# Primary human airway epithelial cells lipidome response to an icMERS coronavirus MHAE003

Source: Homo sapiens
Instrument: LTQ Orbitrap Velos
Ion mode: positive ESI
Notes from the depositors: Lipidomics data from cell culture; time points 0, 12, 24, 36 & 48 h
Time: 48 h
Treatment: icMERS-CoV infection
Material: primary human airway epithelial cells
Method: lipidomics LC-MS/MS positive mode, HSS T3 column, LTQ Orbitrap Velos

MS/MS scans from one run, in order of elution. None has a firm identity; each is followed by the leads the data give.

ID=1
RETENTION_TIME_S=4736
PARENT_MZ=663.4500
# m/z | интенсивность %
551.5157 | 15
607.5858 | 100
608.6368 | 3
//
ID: Ion formula C42H64O4P+; adduct and structure open. This scan alone may not settle the call. Some main peaks are unassigned, so the spectrum may be mixed.

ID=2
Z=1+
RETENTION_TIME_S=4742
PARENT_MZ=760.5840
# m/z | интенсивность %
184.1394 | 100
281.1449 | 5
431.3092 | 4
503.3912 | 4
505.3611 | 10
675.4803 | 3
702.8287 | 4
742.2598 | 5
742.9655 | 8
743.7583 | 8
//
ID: Ion formula C42H83NO8P+; adduct and structure open.

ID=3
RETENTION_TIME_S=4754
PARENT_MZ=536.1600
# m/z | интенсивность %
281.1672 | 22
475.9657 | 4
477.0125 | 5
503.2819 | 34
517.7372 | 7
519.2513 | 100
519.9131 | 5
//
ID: Likely siloxane background ion. This scan alone may not settle the call. (p = 0.93)
